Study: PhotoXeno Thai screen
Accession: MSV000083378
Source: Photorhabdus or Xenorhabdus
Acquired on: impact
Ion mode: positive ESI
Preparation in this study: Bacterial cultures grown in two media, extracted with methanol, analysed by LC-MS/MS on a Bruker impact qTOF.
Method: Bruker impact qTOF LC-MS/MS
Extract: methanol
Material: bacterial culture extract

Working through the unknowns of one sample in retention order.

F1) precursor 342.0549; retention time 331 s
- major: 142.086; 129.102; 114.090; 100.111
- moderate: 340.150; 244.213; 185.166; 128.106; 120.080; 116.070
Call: Ion formula probably C16H12N3O4S+. A better scan would help confirm this.

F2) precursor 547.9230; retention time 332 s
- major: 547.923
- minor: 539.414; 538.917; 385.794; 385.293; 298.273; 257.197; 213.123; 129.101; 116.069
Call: By mass alone: 116.069 C5H10NO2+.

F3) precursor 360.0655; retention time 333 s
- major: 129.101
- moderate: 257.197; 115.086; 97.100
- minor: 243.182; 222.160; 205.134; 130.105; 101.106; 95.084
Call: Ion formula probably C16H14N3O5S+. A better scan would help confirm this.

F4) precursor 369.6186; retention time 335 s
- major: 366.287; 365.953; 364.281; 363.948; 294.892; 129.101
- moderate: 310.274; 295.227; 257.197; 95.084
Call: No confident match or formula.

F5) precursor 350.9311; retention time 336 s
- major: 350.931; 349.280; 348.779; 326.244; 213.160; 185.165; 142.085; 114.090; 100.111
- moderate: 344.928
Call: By mass alone: 100.111 C6H14N+.

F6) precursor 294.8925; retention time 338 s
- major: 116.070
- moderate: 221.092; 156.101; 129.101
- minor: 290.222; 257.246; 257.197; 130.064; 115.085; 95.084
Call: Not annotated.

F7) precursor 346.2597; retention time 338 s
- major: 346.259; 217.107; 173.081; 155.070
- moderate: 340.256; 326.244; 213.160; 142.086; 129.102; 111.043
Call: Ion formula probably C18H36NO5+. Estimated probability 0.65.
Peaks:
- 346.259: C18H36NO5+ (precursor)
- 217.107: C10H17O5+
- 173.081: C8H13O4+
- 155.070: C8H11O3+
- 142.086: C7H12NO2+
- 111.043: C6H7O2+

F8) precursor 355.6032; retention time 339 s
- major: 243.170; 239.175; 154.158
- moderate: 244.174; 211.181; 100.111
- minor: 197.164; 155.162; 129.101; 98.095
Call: By mass alone: 154.158 C10H20N+, 100.111 C6H14N+, 98.095 C6H12N+.

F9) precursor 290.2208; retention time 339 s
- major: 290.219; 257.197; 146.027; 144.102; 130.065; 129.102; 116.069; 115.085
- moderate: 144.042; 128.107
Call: By mass alone: 115.085 C5H11N2O+.

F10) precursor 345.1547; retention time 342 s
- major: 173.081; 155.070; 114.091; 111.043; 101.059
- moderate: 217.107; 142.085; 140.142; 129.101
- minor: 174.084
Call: Possibly a dimer of the ion at 173.081. By mass alone: 140.142 C9H18N+. Tentative formulas, best first: C17H21N4O4+ (score 0.08, explains 91%).

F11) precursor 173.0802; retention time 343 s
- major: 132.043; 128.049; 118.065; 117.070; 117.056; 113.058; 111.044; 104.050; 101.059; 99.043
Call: The ion is C8H13O4+. A better scan would help confirm this.

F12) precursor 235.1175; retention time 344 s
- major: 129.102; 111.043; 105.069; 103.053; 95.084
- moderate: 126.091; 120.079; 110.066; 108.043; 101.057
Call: Tentative formulas, best first: C11H15N4O2+ (score 0.43, explains 79%).

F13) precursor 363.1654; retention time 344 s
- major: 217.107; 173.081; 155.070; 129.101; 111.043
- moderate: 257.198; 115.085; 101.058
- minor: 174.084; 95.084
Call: Losses from the precursor: C6H10O4 to 217.107. By mass alone: 115.085 C5H11N2O+. Tentative formulas, best first: C17H23N4O5+ (score 0.09, explains 89%).

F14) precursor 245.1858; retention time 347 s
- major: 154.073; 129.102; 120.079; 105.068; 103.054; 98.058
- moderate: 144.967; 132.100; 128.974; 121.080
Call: Tentative formulas, best first: C12H25N2O3+ (score 0.10, explains 67%).

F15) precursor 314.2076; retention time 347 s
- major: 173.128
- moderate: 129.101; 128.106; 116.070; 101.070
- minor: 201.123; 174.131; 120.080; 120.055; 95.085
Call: Ion formula probably C20H28NO2+. The call may need more than this one scan. Much of the strong signal is not assigned to this ion.

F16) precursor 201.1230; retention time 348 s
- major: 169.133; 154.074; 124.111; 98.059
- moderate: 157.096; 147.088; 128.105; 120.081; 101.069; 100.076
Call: By mass alone: 101.069 C4H9N2O+. Tentative formulas, best first: C9H17N2O3+ (score 0.27, explains 71%).

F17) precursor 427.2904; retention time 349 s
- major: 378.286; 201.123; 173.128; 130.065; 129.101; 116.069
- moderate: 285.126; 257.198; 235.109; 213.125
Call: Ion formula probably C21H39N4O5+. Another ion of the same compound would help confirm this. Estimated probability 0.90.
Peaks:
- 257.198: C12H25N4O2+
- 213.125: C15H17O+
- 201.123: C9H17N2O3+
- 173.128: C8H17N2O2+
- 130.065: C9H8N+
- 116.069: C5H10NO2+

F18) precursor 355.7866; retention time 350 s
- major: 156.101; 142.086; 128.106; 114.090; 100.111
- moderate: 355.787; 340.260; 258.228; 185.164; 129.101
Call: By mass alone: 100.111 C6H14N+.

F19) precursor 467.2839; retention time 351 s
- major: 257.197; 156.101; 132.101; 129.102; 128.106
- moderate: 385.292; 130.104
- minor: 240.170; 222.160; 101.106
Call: Ion formula probably C21H40N4NaO6+. Another ion of the same compound would help confirm this. Estimated probability 0.61.
Peaks:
- 222.160: C12H20N3O+
- 156.101: C8H14NO2+
- 132.101: C6H14NO2+
- 128.106: C7H14NO+
- 101.106: C5H13N2+

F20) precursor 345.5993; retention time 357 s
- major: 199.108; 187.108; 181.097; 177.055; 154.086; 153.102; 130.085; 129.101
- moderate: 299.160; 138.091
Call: Unknown.

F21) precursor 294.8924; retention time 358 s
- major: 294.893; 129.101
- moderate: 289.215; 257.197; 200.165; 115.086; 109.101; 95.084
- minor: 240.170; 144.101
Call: No annotation.

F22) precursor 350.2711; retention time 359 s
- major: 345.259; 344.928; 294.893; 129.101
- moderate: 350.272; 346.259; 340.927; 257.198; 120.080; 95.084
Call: Ion formula probably C21H36NO3+. A better scan would help confirm this. Much of the strong signal is not assigned to this ion.

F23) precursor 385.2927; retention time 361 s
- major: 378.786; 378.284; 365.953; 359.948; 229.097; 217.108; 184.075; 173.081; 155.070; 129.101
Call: Unknown.

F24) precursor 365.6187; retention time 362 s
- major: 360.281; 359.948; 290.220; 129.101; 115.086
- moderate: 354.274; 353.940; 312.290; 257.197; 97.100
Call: By mass alone: 115.086 C5H11N2O+, 97.100 C7H13+.

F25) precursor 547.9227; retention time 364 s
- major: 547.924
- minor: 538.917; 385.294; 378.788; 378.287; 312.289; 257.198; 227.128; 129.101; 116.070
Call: By mass alone: 116.070 C5H10NO2+.

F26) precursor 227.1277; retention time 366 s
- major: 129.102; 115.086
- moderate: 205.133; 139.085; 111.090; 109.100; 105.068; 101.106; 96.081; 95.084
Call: By mass alone: 101.106 C5H13N2+, 96.081 C6H10N+.

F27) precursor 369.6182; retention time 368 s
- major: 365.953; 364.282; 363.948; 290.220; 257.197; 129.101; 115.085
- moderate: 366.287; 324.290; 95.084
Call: By mass alone: 115.085 C5H11N2O+.

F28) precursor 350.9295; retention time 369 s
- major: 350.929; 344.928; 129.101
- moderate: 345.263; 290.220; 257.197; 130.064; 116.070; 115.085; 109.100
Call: By mass alone: 116.070 C5H10NO2+, 115.085 C5H11N2O+.

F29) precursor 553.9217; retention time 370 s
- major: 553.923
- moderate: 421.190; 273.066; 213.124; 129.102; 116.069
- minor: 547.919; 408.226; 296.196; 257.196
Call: By mass alone: 116.069 C5H10NO2+.

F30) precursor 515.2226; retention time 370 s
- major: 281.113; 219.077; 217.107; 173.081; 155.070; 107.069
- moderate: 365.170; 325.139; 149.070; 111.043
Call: By mass alone: 107.069 C4H11O3+. Tentative formulas, best first: C23H35N2O11+ (score 0.20, explains 100%).
